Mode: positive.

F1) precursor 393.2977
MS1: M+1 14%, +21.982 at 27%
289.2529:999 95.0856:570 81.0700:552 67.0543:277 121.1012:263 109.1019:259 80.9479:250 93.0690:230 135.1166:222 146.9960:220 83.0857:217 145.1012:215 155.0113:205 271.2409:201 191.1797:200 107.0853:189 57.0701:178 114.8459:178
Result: Small ions: 145.1012 C11H13+, 135.1166 C10H15+, 121.1012 C9H13+, 109.1019 C8H13+, 107.0853 C8H11+, 95.0856 C7H11+, 83.0857 C6H11+, 81.0700 C6H9+, 67.0543 C5H7+, 57.0701 C4H9+. No formula scored well. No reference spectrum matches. Eluted at 999 s. Collision energy 32.

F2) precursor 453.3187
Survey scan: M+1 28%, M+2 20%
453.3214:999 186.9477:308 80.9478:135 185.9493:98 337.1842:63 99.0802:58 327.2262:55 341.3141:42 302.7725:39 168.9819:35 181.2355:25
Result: The ion is C24H46NaO6+. This ion alone may not settle the call. Eluted at 1000 s. Collision energy 32.

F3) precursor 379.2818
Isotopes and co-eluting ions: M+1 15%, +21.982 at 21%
379.2810:999[C21H40NaO4+ precursor] 281.1721:107[C14H26NaO4+ (C7H14 lost)] 95.0856:102[C7H11+] 347.1739:99 289.2557:89 81.0700:85[C6H9+] 109.1008:63[C8H13+] 67.0543:62[C5H7+] 93.0697:51[C7H9+] 121.1013:42[C9H13+] 107.0851:39[C8H11+] 135.1169:37[C10H15+] 123.1163:34[C9H15+] 83.0858:33[C6H11+] 119.0852:32[C9H11+] 271.2420:32[C20H31+ (CH9NaO4 lost)] 131.0859:31[C10H11+] 69.0697:30[C5H9+]
Result: Tentatively the lipid MG 18:1 (C21H40O4, [M+Na]+). This ion alone may not settle the call. Estimated probability 0.53. Eluted at 1000 s. Collision energy 32.

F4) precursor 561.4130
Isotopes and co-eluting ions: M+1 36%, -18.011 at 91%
561.4118:999[C32H58NaO6+ precursor] 281.1730:111[C14H26NaO4+] 283.1866:30 337.2354:20[C18H34NaO4+] 543.4116:19 95.0853:16[C7H11+] 81.0699:16[C6H9+] 104.1071:13 80.9478:11 69.0700:10[C5H9+] 109.1009:8[C8H13+] 83.0852:8[C6H11+] 67.0543:7[C5H7+] 263.1631:7 97.1003:7[C7H13+] 445.3855:6 93.0697:6[C7H9+]
Result: Best ion formula, uncertain: C32H58NaO6+. This scan alone may not settle the call. Estimated probability 0.70. Eluted at 1000 s. Collision energy 32.

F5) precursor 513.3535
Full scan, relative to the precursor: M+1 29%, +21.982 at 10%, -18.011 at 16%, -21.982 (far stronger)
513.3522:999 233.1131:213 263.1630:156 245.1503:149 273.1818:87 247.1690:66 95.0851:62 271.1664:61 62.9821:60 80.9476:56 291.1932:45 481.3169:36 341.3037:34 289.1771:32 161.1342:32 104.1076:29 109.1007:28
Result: Small ions: 104.1076 C5H14NO+, 95.0851 C7H11+. No formula scored well. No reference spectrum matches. Eluted at 1000 s. Collision energy 32.

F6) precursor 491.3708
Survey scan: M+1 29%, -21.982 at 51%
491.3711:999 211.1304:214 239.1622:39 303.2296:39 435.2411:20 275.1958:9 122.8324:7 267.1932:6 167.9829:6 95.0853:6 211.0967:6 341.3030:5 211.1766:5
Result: Candidate ion formulas, none certain: C28H52NaO5+ 0.29. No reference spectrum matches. Eluted at 1001 s. Collision energy 32.

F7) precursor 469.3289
415.3575:999 433.3671:702 85.0283:258[C4H5O2+] 95.0852:225[C7H11+] 81.0701:197[C6H9+] 109.1011:186[C8H13+] 69.0699:176[C5H9+] 97.1014:173[C7H13+] 83.0855:167[C6H11+] 397.3461:161 133.1010:156[C10H13+] 107.0848:124[C8H11+] 57.0700:122[C4H9+] 71.0858:109[C5H11+] 121.1015:107[C9H13+] 135.1177:103[C10H15+] 149.1332:102[C11H17+] 119.0864:100[C9H11+]
Result: Best ion formula, uncertain: C28H46NaO4+. This ion alone may not settle the call. Estimated probability 0.76. The spectrum may be mixed. Eluted at 1001 s. Collision energy 32.

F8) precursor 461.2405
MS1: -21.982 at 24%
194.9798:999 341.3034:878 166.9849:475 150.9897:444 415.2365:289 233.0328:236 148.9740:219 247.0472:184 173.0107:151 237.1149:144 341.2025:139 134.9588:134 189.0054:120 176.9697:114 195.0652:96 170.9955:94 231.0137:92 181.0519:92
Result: Losses from the precursor: CH2O2 to 415.2365. No formula scored well. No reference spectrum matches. Eluted at 1001 s. Collision energy 32.

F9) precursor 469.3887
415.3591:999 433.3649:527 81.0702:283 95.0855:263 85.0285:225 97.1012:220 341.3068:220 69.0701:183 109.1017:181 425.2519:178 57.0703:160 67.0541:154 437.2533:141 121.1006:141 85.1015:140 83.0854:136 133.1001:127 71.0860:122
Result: Small ions: 109.1017 C8H13+, 97.1012 C7H13+, 95.0855 C7H11+, 85.1015 C6H13+, 85.0285 C4H5O2+, 83.0854 C6H11+, 81.0702 C6H9+, 71.0860 C5H11+, 69.0701 C5H9+, 67.0541 C5H7+, 57.0703 C4H9+. No formula scored well. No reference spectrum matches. The spectrum may be mixed. Eluted at 1002 s. Collision energy 32.

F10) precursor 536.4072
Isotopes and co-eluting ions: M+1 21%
104.1070:999[C5H14NO+] 536.4085:279[C28H59NO6P+ precursor] 184.0734:190[C5H15NO4P+] 86.0964:124[C5H12N+] 124.9999:91[C2H6O4P+] 60.0810:37
Result: Probably LPC O-20:1, C28H58NO6P, as [M+H]+. Estimated probability 0.87. Eluted at 1003 s. Collision energy 32.

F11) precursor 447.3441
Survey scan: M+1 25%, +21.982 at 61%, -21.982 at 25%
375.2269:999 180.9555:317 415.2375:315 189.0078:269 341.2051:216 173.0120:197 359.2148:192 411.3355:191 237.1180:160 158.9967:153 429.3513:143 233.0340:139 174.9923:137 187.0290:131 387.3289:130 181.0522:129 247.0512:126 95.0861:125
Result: Small ions: 95.0861 C7H11+. No formula scored well. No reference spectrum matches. Eluted at 1003 s. Collision energy 32.

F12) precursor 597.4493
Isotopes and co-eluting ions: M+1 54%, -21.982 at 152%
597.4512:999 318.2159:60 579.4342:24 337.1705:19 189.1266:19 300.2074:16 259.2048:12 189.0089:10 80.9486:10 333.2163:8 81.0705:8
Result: Best ion formula, uncertain: C36H62NaO5+. This ion alone may not settle the call. Eluted at 1003 s. Collision energy 32.

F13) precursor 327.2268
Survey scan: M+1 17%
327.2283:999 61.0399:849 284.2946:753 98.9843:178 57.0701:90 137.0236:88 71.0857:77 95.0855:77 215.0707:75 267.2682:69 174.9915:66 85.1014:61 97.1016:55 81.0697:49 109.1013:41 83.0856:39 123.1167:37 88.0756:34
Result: Small ions: 97.1016 C7H13+, 95.0855 C7H11+, 85.1014 C6H13+, 81.0697 C6H9+, 71.0857 C5H11+, 57.0701 C4H9+. No formula scored well. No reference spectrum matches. Eluted at 1004 s. Collision energy 32.

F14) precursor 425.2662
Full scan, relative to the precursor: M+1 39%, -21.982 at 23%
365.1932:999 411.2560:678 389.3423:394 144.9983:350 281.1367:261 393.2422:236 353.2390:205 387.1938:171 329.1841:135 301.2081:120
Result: The ion is C25H38NaO4+. This ion alone may not settle the call. Eluted at 1004 s. Collision energy 32.

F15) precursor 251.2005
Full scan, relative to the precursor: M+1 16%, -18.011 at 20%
98.9843:999 251.2005:788[C16H27O2+ precursor] 81.0701:767[C6H9+ (C10H18O2 lost)] 95.0857:643[C7H11+ (C9H16O2 lost)] 173.0107:638 67.0546:635[C5H7+ (C11H20O2 lost)] 109.1013:441[C8H13+ (C8H14O2 lost)] 121.1013:412[C9H13+ (C7H14O2 lost)] 123.1167:385[C9H15+ (C7H12O2 lost)] 161.0110:351 135.1169:336[C10H15+ (C6H12O2 lost)] 107.0852:297[C8H11+ (C8H16O2 lost)] 99.0801:254[C6H11O+ (C10H16O lost)] 219.0158:254 163.1110:240[C11H15O+ (C5H12O lost)] 149.0967:230[C10H13O+ (C6H14O lost)] 181.1219:230[C11H17O2+ (C5H10 lost)] 93.0695:216[C7H9+ (C9H18O2 lost)]
Result: The ion is C16H27O2+. Estimated probability 1.00. Eluted at 1004 s. Collision energy 32.

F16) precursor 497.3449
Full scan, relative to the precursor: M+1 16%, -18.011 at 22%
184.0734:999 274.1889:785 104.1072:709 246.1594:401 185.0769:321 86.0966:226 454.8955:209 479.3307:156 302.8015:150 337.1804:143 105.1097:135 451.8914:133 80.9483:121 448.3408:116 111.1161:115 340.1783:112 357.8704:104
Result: Best ion formula, uncertain: C24H51NO7P+. What was isolated is the M+1 isotope of that ion. Eluted at 1004 s. Collision energy 32.

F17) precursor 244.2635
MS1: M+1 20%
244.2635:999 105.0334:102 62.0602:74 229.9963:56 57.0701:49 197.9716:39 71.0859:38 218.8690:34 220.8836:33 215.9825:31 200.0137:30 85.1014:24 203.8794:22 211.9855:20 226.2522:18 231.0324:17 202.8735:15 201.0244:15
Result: C15H34NO+; most likely C15H33NO as [M+H]+. No structure assigned. Eluted at 1004 s. Collision energy 32.

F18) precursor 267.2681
106.9638:999 95.0856:701[C7H11+ (C11H24O lost)] 220.9566:602 238.9667:531 104.9481:497 57.0702:472[C4H9+] 81.0699:470[C6H9+ (C12H26O lost)] 109.1010:398[C8H13+ (C10H22O lost)] 71.0859:350[C5H11+ (C13H24O lost)] 83.0858:311[C6H11+ (C12H24O lost)] 97.1013:308[C7H13+ (C11H22O lost)] 67.0543:232[C5H7+] 123.1177:201[C9H15+ (C9H20O lost)] 69.0700:199[C5H9+ (C13H26O lost)] 120.9796:195 85.1011:190[C6H13+ (C12H22O lost)] 118.9632:160 267.2685:160[C18H35O+ precursor]
Result: Best ion formula, uncertain: C18H35O+. Estimated probability 0.52. The spectrum may be mixed. Eluted at 1005 s. Collision energy 32.

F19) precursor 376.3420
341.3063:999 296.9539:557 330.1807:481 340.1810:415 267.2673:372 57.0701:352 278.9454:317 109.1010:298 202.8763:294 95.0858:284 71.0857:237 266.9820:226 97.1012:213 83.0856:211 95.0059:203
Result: Probably MG 18:0, C21H42O4, as [M+NH4]+. The spectrum may be mixed. Eluted at 1005 s. Collision energy 32.

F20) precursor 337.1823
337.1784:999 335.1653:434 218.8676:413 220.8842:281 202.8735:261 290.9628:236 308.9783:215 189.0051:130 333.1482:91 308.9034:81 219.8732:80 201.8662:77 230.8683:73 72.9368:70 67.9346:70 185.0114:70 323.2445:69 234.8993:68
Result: No formula scored well. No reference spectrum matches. The spectrum may be mixed. Eluted at 1005 s. Collision energy 32.

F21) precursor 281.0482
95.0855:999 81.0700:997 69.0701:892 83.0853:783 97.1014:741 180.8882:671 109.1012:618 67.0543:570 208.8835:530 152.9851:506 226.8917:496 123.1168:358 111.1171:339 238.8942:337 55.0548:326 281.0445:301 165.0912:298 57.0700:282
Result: Reads as inorganic or metal-containing ion. This scan alone may not settle the call. Estimated probability 0.78. The spectrum may be mixed. Eluted at 1005 s. Collision energy 32.

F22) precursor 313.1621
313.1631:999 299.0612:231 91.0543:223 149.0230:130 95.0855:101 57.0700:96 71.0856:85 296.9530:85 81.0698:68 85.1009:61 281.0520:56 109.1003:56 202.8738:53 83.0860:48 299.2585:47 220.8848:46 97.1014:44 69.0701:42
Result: Small ions: 97.1014 C7H13+, 95.0855 C7H11+, 91.0543 C7H7+, 85.1009 C6H13+, 83.0860 C6H11+, 81.0698 C6H9+, 71.0856 C5H11+, 69.0701 C5H9+, 57.0700 C4H9+. No formula scored well. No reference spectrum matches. The spectrum may be mixed. Eluted at 1006 s. Collision energy 32.

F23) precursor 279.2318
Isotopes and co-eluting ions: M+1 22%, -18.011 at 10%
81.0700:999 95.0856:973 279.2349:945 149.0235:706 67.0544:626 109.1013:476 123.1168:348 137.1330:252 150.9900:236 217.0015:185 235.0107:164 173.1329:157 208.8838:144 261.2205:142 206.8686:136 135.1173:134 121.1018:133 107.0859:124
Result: Losses from the precursor: H2O to 261.2205. Small ions: 137.1330 C10H17+, 135.1173 C10H15+, 123.1168 C9H15+, 121.1018 C9H13+, 109.1013 C8H13+, 107.0859 C8H11+, 95.0856 C7H11+, 81.0700 C6H9+, 67.0544 C5H7+. No formula scored well. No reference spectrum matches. Eluted at 1006 s. Collision energy 32.

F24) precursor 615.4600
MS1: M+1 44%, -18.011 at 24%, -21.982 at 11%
615.4597:999[C36H64NaO6+ precursor] 337.2346:145[C18H34NaO4+] 335.2182:31 299.1362:11 583.2446:10 339.2531:9[C20H35O4+] 153.8515:9 315.1365:7 597.4394:7 255.1116:6 195.1002:6[C9H16NaO3+] 297.1206:6 80.9482:6 296.1159:6 283.1104:5
Result: C36H64NaO6+; most likely C36H64O6 as [M+Na]+. No structure assigned. This scan alone may not settle the call. Estimated probability 0.73. Eluted at 1007 s. Collision energy 32.

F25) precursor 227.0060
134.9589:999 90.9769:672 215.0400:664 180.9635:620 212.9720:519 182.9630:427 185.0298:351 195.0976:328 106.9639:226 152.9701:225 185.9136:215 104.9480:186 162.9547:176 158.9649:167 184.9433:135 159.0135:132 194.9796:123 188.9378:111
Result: Reads as inorganic or metal-containing ion. Estimated probability 0.80. The spectrum may be mixed. Eluted at 1007 s. Collision energy 32.

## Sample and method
Sample origin: Homo sapiens
Mass spectrometer: Thermo Q Exactive HF-X Orbitrap
Sample metadata: material: NIST SRM 1950 blood plasma; run type: standard; chromatography: Reversed phase; Acquity UPLC HSS T3 C18 (100 x 2.1mm, 1.8um)
Data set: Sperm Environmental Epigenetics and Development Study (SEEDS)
